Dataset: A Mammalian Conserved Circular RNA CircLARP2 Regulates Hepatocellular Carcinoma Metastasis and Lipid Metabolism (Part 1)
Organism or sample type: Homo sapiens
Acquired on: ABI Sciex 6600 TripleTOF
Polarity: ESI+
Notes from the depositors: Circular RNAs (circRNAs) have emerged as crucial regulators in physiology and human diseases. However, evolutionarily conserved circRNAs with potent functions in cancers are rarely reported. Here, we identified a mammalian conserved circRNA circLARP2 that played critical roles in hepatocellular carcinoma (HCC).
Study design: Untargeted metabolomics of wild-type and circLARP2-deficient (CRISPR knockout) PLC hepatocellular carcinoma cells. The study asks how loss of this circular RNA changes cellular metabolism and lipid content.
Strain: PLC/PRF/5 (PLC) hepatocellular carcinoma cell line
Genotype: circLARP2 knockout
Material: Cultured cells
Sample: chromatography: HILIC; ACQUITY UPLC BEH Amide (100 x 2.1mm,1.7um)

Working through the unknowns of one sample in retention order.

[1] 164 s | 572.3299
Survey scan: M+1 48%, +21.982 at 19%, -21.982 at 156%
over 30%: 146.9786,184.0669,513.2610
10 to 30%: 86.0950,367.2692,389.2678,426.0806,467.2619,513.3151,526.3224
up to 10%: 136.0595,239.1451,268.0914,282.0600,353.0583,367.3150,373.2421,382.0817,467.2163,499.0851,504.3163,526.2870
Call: Mass differences fit CH2O2 to 526.3224, C3H9N to 513.2610. By mass alone: 86.0950 C5H12N+.

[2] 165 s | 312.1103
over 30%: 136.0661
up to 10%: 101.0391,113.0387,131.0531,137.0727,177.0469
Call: By mass alone: 113.0387 C9H5+, 101.0391 C8H5+.

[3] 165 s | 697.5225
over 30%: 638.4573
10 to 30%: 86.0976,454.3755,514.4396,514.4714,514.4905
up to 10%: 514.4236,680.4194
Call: Probably SM 32:1;O2, C37H75N2O6P, as [M+Na]+. This scan alone may not settle the call. Confidence 0.75.
Peak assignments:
  638.4573 C34H66NNaO6P+ (C3H9N lost)
  514.4905 C33H65NNaO+
  86.0976 C5H12N+

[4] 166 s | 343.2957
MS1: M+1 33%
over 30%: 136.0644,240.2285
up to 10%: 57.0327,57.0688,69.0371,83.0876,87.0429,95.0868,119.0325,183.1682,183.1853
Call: Best ion formula, uncertain: C19H39N2O3+.

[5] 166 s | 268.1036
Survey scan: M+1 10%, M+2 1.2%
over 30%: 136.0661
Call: Ion formula C10H14N5O4+; adduct and structure open. This scan alone may not settle the call. Some main peaks are unassigned, so the spectrum may be mixed.

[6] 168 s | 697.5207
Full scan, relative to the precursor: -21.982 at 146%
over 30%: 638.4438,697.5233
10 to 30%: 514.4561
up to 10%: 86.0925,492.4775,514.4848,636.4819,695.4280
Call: Ion formula C37H75N2NaO6P+; adduct and structure open.

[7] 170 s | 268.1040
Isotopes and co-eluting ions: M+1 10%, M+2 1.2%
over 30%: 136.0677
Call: Ion formula C10H14N5O4+; adduct and structure open. This scan alone may not settle the call. Some main peaks are unassigned, so the spectrum may be mixed.

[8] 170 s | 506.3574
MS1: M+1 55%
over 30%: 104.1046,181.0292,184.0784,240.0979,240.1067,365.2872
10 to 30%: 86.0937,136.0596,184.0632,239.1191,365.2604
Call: Ion formula C26H53NO6P+; adduct and structure open.

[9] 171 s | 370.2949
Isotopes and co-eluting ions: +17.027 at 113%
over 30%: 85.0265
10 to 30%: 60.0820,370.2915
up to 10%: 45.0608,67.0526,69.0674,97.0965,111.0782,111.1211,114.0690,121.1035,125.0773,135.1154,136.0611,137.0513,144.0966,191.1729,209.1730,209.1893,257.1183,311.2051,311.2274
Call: Best ion formula, uncertain: C21H40NO4+. This scan alone may not settle the call. Some main peaks are unassigned, so the spectrum may be mixed.

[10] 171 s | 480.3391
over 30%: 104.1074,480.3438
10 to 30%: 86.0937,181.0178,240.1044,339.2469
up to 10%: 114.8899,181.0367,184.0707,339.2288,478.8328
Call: A weak lead: LPC O-16:1, C24H50NO6P, [M+H]+.

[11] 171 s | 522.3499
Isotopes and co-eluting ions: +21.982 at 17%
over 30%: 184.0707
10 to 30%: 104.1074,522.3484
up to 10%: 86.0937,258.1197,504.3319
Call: Best ion formula, uncertain: C26H53NO7P+. This scan alone may not settle the call.

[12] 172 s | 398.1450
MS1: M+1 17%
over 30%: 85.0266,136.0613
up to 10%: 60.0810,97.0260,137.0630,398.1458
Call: Not annotated.

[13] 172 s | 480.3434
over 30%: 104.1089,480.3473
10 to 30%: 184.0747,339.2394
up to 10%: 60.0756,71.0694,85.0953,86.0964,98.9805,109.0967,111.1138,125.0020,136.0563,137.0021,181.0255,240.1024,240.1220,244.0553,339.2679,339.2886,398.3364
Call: Ion C24H51NO6P+, likely [M+H]+ of C24H50NO6P; structure open.

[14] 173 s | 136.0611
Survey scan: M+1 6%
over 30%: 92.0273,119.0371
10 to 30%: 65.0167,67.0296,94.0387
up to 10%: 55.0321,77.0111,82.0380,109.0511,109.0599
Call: Best ion formula, uncertain: C5H6N5+. The call may need more than this one scan.

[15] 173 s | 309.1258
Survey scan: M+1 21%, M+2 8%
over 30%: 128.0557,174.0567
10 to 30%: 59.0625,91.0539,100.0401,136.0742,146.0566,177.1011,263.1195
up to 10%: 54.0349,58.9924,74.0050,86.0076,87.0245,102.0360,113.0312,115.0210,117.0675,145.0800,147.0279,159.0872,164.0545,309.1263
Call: Ion formula C15H21N2O3S+; adduct and structure open. Confidence 1.00.
Peak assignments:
  309.1263 precursor
  263.1195 C14H19N2OS+ (CH2O2 lost)
  177.1011 C10H13N2O+
  174.0567 C7H12NO2S+
  136.0742 C8H10NO+
  102.0360 C4H8NS+
  100.0401 C4H6NO2+
  91.0539 C7H7+

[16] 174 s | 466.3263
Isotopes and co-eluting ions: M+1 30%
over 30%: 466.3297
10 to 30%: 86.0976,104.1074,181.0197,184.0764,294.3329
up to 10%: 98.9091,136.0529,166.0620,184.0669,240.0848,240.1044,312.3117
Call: A weak lead: LPC O-15:1, C23H48NO6P, [M+H]+.
